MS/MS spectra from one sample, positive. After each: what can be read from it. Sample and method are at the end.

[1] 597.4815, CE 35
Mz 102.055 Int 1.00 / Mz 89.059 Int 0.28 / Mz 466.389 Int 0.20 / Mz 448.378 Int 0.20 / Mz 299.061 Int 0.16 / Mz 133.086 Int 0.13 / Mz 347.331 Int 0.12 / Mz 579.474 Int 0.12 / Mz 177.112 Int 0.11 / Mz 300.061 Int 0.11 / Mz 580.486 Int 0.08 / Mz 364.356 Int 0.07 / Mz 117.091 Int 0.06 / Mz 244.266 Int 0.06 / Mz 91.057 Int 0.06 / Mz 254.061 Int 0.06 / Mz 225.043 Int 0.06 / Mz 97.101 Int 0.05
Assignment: Low-mass fragments fit 117.091 C6H13O2+, 102.055 C4H8NO2+, 97.101 C7H13+, 89.059 C4H9O2+. No formula scored well. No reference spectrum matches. The spectrum may be mixed. tR 253 s.

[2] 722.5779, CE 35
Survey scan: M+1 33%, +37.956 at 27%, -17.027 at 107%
Mz 86.097 Int 1.00 (C5H12N+) / Mz 231.171 Int 0.83 (C14H21N3+•) / Mz 447.397 Int 0.51 / Mz 475.393 Int 0.42 / Mz 592.472 Int 0.37 / Mz 705.557 Int 0.23 / Mz 606.488 Int 0.14 / Mz 677.560 Int 0.14 / Mz 493.404 Int 0.13 / Mz 185.166 Int 0.12 / Mz 213.160 Int 0.11 / Mz 344.256 Int 0.09 / Mz 664.455 Int 0.09 / Mz 574.460 Int 0.08 / Mz 199.181 Int 0.06 / Mz 492.418 Int 0.06 / Mz 546.466 Int 0.06 (C38H60NO+) / Mz 132.102 Int 0.06 (C6H14NO2+)
Assignment: Likely formula C40H72N4O6 ([M+NH4]+, ion C40H76N5O6+). tR 254 s.

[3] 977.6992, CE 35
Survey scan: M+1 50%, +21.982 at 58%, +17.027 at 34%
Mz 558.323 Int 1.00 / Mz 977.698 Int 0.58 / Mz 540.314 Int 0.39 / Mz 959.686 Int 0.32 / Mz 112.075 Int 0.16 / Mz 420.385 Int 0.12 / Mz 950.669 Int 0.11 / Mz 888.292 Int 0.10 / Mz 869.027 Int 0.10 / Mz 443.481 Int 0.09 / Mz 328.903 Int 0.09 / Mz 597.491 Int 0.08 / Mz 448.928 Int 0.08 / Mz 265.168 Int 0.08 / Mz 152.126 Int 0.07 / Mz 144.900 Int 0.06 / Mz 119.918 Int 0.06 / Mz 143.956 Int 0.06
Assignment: Losses from the precursor: H2O to 959.686. Low-mass fragments fit 112.075 C6H10NO+. No formula scored well. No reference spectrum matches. tR 254 s.

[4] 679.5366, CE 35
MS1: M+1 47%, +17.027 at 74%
Mz 86.096 Int 1.00 (C5H12N+) / Mz 449.373 Int 0.61 (C27H49N2O3+) / Mz 231.170 Int 0.60 (C11H23N2O3+) / Mz 421.379 Int 0.54 (C26H49N2O2+) / Mz 566.451 Int 0.25 (C32H60N3O5+) / Mz 185.164 Int 0.19 (C10H21N2O+) / Mz 213.159 Int 0.16 (C11H21N2O2+) / Mz 467.384 Int 0.16 (C27H51N2O4+) / Mz 548.442 Int 0.10 (C32H58N3O4+) / Mz 173.128 Int 0.10 (C8H17N2O2+) / Mz 132.101 Int 0.09 (C6H14NO2+) / Mz 651.542 Int 0.09 (C37H71N4O5+ (CO lost)) / Mz 466.400 Int 0.08 (C27H52N3O3+) / Mz 679.535 Int 0.07 (C38H71N4O6+ (precursor)) / Mz 538.505 Int 0.07 / Mz 186.148 Int 0.07 (C10H20NO2+) / Mz 247.887 Int 0.07 / Mz 653.402 Int 0.06
Assignment: Best ion formula, uncertain: C38H71N4O6+. tR 252 s.

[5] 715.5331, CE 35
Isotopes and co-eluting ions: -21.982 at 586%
Mz 715.533 Int 1.00 (C39H72N4NaO6+ (precursor)) / Mz 602.450 Int 0.23 / Mz 489.367 Int 0.11 / Mz 685.523 Int 0.04 (C38H70N4NaO5+ (CH2O lost)) / Mz 443.362 Int 0.03 (C28H47N2O2+) / Mz 376.283 Int 0.03 (C23H38NO3+) / Mz 572.439 Int 0.03 / Mz 227.061 Int 0.01 / Mz 459.835 Int 0.01 / Mz 556.443 Int 0.01 (C32H59N3NaO3+) / Mz 381.301 Int 0.01 (C24H37N4+) / Mz 525.883 Int 0.01 / Mz 139.011 Int 0.01 (C3H4N2NaO3+) / Mz 493.079 Int 0.01 / Mz 103.874 Int 0.01 / Mz 91.023 Int 0.01
Assignment: Best ion formula, uncertain: C39H72N4NaO6+. tR 254 s.

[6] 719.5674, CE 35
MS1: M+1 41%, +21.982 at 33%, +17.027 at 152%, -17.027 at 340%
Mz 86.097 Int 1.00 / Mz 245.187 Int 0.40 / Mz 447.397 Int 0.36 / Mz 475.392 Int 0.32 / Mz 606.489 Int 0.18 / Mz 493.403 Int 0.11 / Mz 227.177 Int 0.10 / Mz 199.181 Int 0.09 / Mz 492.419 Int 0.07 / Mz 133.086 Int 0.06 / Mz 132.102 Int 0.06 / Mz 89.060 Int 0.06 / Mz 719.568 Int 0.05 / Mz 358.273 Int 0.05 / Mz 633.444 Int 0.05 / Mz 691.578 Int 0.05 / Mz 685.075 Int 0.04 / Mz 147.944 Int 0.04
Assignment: Low-mass fragments fit 89.060 C4H9O2+, 86.097 C5H12N+. No formula scored well. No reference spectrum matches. tR 256 s.

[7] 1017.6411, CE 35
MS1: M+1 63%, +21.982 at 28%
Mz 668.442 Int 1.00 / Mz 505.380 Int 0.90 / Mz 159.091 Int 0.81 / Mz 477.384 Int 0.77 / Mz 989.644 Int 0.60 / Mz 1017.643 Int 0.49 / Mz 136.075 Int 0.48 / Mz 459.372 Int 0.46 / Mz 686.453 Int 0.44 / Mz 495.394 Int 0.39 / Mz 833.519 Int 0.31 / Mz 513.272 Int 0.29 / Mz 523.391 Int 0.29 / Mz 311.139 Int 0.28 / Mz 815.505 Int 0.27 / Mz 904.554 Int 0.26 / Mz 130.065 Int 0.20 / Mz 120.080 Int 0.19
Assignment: Losses from the precursor: CO to 989.644. Low-mass fragments fit 159.091 C10H11N2+, 136.075 C8H10NO+, 130.065 C9H8N+, 120.080 C8H10N+. No formula scored well. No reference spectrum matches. tR 255 s.

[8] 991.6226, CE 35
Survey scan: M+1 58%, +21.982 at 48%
Mz 159.091 Int 1.00 (C10H11N2+) / Mz 451.367 Int 0.81 (C30H47N2O+) / Mz 642.425 Int 0.73 (C40H56N3O4+) / Mz 479.362 Int 0.72 (C31H47N2O2+) / Mz 433.357 Int 0.64 (C30H45N2+) / Mz 963.628 Int 0.54 (C57H83N6O7+ (CO lost)) / Mz 991.623 Int 0.49 (C58H83N6O8+ (precursor)) / Mz 136.075 Int 0.48 (C8H10NO+) / Mz 497.373 Int 0.39 (C31H49N2O3+) / Mz 807.503 Int 0.36 (C49H67N4O6+) / Mz 660.435 Int 0.33 (C40H58N3O5+) / Mz 283.144 Int 0.33 (C17H19N2O2+) / Mz 469.378 Int 0.32 (C30H49N2O2+) / Mz 920.588 Int 0.25 (C55H78N5O7+ (C3H5NO lost)) / Mz 130.065 Int 0.23 (C9H8N+) / Mz 311.139 Int 0.21 (C18H19N2O3+) / Mz 187.086 Int 0.21 (C11H11N2O+) / Mz 513.268 Int 0.18 (C27H37N4O6+)
Assignment: Best ion formula, uncertain: C58H83N6O8+. tR 251 s.

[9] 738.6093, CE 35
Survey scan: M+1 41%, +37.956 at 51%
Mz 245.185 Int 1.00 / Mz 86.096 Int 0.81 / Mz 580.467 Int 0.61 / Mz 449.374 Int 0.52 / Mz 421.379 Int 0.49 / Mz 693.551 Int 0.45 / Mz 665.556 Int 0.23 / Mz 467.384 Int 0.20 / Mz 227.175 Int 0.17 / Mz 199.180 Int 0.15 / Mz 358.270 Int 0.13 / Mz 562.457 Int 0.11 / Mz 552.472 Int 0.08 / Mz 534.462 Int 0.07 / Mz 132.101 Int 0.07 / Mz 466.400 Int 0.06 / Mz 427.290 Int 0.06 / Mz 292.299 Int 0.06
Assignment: Losses from the precursor: C2H7N to 693.551. Low-mass fragments fit 132.101 C6H14NO2+, 86.096 C5H12N+. No formula scored well. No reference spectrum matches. tR 252 s.

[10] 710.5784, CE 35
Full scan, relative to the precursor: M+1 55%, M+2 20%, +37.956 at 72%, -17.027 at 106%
Mz 86.097 Int 1.00 (C5H12N+) / Mz 245.187 Int 0.68 (C15H23N3+•) / Mz 580.472 Int 0.36 / Mz 421.382 Int 0.31 / Mz 449.377 Int 0.30 / Mz 693.556 Int 0.18 / Mz 467.387 Int 0.13 / Mz 665.562 Int 0.11 / Mz 199.181 Int 0.11 / Mz 227.176 Int 0.09 / Mz 358.272 Int 0.08 (C23H36NO2+) / Mz 562.462 Int 0.06 / Mz 132.102 Int 0.06 (C6H14NO2+) / Mz 336.292 Int 0.06 / Mz 200.166 Int 0.05 / Mz 466.404 Int 0.04 / Mz 552.475 Int 0.04 / Mz 89.060 Int 0.03
Assignment: Likely formula C39H72N4O6 ([M+NH4]+, ion C39H76N5O6+). This ion alone may not settle the call. tR 252 s.

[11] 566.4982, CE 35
Mz 548.444 Int 1.00 / Mz 165.091 Int 0.74 (C10H13O2+) / Mz 299.294 Int 0.37 (C19H39O2+) / Mz 427.358 Int 0.35 / Mz 85.101 Int 0.29 (C6H13+) / Mz 117.090 Int 0.25 (C6H13O2+) / Mz 241.253 Int 0.24 (C16H33O+) / Mz 175.075 Int 0.21 / Mz 271.795 Int 0.17 / Mz 449.277 Int 0.15
Assignment: Likely formula C31H64O7 ([M+NH4]+, ion C31H68NO7+). This scan alone may not settle the call. tR 253 s.

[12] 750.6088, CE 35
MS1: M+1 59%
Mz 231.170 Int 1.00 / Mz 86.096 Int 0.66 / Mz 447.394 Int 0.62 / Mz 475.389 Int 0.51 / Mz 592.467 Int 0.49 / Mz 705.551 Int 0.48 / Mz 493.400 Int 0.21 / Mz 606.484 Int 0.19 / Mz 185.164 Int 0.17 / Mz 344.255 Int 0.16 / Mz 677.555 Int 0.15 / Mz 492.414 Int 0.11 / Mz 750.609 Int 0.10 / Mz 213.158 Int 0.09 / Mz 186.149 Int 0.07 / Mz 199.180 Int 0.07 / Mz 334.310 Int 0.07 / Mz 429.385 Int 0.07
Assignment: Losses from the precursor: C2H7N to 705.551. Low-mass fragments fit 86.096 C5H12N+. No formula scored well. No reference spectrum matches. tR 256 s.

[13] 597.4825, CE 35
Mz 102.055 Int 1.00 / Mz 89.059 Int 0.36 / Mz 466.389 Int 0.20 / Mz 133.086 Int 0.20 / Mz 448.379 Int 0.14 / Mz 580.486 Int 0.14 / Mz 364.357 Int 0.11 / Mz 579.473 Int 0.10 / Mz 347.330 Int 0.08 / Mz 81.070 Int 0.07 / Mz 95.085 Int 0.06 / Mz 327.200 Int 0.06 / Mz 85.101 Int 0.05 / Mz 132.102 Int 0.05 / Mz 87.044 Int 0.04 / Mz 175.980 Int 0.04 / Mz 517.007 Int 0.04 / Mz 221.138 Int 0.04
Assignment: Low-mass fragments fit 102.055 C4H8NO2+, 95.085 C7H11+, 89.059 C4H9O2+, 85.101 C6H13+, 81.070 C6H9+. No formula scored well. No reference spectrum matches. The spectrum may be mixed. tR 250 s.

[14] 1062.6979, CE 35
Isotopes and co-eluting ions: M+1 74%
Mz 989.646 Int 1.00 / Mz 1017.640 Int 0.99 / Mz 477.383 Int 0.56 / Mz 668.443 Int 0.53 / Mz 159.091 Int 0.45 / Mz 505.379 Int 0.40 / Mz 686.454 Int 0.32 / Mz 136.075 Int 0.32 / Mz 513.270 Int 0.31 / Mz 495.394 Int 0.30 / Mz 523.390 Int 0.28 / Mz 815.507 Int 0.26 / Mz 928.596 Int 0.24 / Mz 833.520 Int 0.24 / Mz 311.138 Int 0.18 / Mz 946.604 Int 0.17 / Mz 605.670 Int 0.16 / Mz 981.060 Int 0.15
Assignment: Losses from the precursor: C2H7N to 1017.640. Low-mass fragments fit 159.091 C10H11N2+, 136.075 C8H10NO+. No formula scored well. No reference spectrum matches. tR 255 s.

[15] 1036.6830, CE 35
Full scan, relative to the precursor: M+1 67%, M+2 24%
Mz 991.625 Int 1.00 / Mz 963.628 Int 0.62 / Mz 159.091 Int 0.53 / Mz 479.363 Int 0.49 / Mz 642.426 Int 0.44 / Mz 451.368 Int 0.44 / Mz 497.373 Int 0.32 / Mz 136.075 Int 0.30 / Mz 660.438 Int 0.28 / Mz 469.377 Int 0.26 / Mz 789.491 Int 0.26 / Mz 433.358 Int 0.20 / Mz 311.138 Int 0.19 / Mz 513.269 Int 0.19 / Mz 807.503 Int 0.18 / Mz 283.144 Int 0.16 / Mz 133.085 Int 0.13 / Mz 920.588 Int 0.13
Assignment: Losses from the precursor: C2H7N to 991.625. Low-mass fragments fit 159.091 C10H11N2+, 136.075 C8H10NO+. No formula scored well. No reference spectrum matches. tR 255 s.

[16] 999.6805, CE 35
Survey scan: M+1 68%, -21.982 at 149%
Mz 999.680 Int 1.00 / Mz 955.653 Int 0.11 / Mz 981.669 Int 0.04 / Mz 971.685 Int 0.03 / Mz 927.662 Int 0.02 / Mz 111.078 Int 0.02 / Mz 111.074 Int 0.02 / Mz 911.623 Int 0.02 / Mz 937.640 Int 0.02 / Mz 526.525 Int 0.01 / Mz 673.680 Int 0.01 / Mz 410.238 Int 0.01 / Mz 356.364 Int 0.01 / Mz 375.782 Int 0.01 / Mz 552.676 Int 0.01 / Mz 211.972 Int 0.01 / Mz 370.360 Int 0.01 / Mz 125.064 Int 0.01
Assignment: Losses from the precursor: H2O to 981.669, CO to 971.685. No formula scored well. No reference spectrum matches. tR 251 s.

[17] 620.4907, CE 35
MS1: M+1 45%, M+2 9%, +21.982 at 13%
Mz 604.483 Int 1.00 / Mz 354.250 Int 0.44 / Mz 336.238 Int 0.43 (C16H34NO6+) / Mz 335.243 Int 0.41 (C20H33NO3+•) / Mz 353.255 Int 0.40 / Mz 89.059 Int 0.31 / Mz 334.240 Int 0.27 (C17H36NO3S+) / Mz 133.086 Int 0.26 / Mz 352.251 Int 0.25 (C17H38NO4S+) / Mz 586.475 Int 0.21 / Mz 124.006 Int 0.19 (C2H6NO3S+) / Mz 126.002 Int 0.15 / Mz 177.112 Int 0.12 / Mz 81.070 Int 0.11 (C6H9+) / Mz 109.101 Int 0.10 (C8H13+) / Mz 87.044 Int 0.09 (C4H7O2+) / Mz 95.085 Int 0.09 (C7H11+) / Mz 83.085 Int 0.08 (C6H11+)
Assignment: Likely formula C34H69NO6S ([M+H]+, ion C34H70NO6S+). Class: Fatty Acyls. This scan alone may not settle the call. tR 253 s.
Possible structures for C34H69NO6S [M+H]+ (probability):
Sulfobacin A, CC(C)CCCCCCCCCCCC(O)CC(=O)NC(CS(=O)(=O)O)C(O)CCCCCCCCCCCC(C)C 0.44
CCCCCCCCCCCCCCCC(O)C(=O)NC(CS(=O)(=O)O)C(O)CCCCCCCCCCCCCC 0.07
other 0.49

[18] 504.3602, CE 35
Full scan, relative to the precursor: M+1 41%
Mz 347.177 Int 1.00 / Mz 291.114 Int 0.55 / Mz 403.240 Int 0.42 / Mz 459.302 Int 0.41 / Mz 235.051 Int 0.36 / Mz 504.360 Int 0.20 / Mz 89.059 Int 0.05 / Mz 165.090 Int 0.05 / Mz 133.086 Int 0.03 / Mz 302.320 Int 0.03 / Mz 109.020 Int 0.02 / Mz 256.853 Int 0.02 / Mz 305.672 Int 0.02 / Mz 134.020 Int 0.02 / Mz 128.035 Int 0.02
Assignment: Losses from the precursor: C2H7N to 459.302. Tentative formulas, best first: C30H51NO3P+, score 0.10. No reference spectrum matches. tR 250 s.

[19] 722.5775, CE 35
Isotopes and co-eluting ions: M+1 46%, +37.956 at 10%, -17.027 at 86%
Mz 86.096 Int 1.00 (C5H12N+) / Mz 231.170 Int 0.81 (C11H23N2O3+) / Mz 475.389 Int 0.52 (C29H51N2O3+) / Mz 447.394 Int 0.49 (C28H51N2O2+) / Mz 592.467 Int 0.33 (C34H62N3O5+) / Mz 705.550 Int 0.27 (C40H73N4O6+ (NH3 lost)) / Mz 677.555 Int 0.16 (C39H73N4O5+ (CH3NO lost)) / Mz 606.482 Int 0.14 (C35H64N3O5+) / Mz 493.399 Int 0.14 (C29H53N2O4+) / Mz 213.159 Int 0.11 (C11H21N2O2+) / Mz 344.254 Int 0.11 (C17H34N3O4+) / Mz 185.165 Int 0.11 (C10H21N2O+) / Mz 132.102 Int 0.09 (C6H14NO2+) / Mz 362.305 Int 0.06 (C23H40NO2+) / Mz 413.276 Int 0.06 (C20H37N4O5+) / Mz 574.456 Int 0.06 (C34H60N3O4+) / Mz 186.148 Int 0.05 (C10H20NO2+) / Mz 334.310 Int 0.05 (C22H40NO+)
Assignment: Likely formula C40H72N4O6 ([M+NH4]+, ion C40H76N5O6+). tR 251 s.

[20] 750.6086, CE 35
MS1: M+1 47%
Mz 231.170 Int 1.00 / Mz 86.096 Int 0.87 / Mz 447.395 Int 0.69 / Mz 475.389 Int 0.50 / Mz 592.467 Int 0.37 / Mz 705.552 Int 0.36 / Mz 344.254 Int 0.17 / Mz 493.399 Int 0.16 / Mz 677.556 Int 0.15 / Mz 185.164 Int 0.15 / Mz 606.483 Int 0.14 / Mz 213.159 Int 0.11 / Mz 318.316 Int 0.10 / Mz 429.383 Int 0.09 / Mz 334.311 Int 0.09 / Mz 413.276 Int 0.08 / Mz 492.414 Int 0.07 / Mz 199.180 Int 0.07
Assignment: Losses from the precursor: C2H7N to 705.552. Low-mass fragments fit 86.096 C5H12N+. No formula scored well. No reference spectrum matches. tR 252 s.

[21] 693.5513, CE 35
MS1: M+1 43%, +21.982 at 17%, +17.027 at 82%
Mz 86.096 Int 1.00 (C5H12N+) / Mz 245.185 Int 0.38 (C12H25N2O3+) / Mz 451.380 Int 0.29 / Mz 89.059 Int 0.27 / Mz 87.099 Int 0.22 / Mz 246.188 Int 0.19 / Mz 422.382 Int 0.19 / Mz 582.474 Int 0.15 (C37H62N2O3+•) / Mz 423.387 Int 0.12 / Mz 469.391 Int 0.11 (C31H51NO2+•) / Mz 450.377 Int 0.10 (C24H52NO6+) / Mz 199.180 Int 0.09 (C11H23N2O+) / Mz 177.111 Int 0.08 / Mz 132.102 Int 0.08 (C6H14NO2+) / Mz 133.086 Int 0.08 / Mz 233.988 Int 0.08 / Mz 233.101 Int 0.08 (C10H17O6+) / Mz 599.264 Int 0.08
Assignment: Likely formula C39H72N4O6 ([M+H]+, ion C39H73N4O6+). This scan alone may not settle the call. tR 255 s.

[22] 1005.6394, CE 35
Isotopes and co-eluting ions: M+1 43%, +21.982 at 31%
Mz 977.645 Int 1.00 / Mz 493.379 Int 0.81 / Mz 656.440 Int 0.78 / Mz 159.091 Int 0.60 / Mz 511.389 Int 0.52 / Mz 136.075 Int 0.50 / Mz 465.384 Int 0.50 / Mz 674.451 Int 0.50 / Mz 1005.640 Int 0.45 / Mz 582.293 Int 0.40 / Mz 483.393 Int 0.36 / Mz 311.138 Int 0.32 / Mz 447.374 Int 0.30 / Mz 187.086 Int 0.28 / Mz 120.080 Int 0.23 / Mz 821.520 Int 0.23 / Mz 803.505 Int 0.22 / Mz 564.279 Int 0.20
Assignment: Losses from the precursor: CO to 977.645. Low-mass fragments fit 159.091 C10H11N2+, 136.075 C8H10NO+, 120.080 C8H10N+. No formula scored well. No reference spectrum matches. tR 251 s.

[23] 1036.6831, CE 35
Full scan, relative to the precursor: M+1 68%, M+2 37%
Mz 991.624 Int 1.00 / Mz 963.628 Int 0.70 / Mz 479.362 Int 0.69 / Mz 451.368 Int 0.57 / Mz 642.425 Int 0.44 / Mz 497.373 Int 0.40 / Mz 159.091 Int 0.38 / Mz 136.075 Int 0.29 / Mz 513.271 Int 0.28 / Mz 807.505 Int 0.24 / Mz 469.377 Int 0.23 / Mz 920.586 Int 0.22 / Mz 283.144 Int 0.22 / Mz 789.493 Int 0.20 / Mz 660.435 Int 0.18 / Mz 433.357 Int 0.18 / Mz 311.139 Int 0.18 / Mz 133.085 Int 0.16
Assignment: Losses from the precursor: C2H7N to 991.624. Low-mass fragments fit 159.091 C10H11N2+, 136.075 C8H10NO+. No formula scored well. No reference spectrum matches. tR 252 s.

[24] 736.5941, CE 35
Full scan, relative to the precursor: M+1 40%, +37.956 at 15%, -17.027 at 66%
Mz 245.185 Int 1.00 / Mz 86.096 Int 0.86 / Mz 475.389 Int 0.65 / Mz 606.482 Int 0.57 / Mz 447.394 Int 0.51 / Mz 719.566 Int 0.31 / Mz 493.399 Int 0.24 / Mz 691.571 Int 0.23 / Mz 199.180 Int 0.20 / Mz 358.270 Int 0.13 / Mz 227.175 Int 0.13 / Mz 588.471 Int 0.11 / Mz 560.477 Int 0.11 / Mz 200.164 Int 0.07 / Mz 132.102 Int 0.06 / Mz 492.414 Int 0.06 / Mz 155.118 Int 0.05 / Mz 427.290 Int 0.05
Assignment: Losses from the precursor: NH3 to 719.566, CH3NO to 691.571. Low-mass fragments fit 155.118 C8H15N2O+, 132.102 C6H14NO2+, 86.096 C5H12N+. Tentative formulas, best first: C41H78N5O6+, score 0.15. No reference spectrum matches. tR 256 s.

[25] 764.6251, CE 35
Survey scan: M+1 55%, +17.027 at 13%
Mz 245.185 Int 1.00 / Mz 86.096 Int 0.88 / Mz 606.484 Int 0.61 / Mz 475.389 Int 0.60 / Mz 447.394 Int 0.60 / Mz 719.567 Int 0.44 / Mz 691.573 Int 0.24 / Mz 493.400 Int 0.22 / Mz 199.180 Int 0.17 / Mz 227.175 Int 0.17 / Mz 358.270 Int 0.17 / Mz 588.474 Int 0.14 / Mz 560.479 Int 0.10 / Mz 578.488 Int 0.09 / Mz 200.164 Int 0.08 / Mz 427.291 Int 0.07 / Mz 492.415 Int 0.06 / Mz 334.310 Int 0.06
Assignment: Losses from the precursor: C2H7N to 719.567. Low-mass fragments fit 86.096 C5H12N+. No formula scored well. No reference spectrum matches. tR 255 s.

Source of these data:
Organism or sample type: Homo sapiens
MS platform: Obitrap ID-X Tribrid
Time: 219 days post-mortem
Decomposition stage: Skeletonised
Material: tibial bone
Method: reversed-phase C18, positive ESI, lipidomics
Clinical group: deceased body donor
Data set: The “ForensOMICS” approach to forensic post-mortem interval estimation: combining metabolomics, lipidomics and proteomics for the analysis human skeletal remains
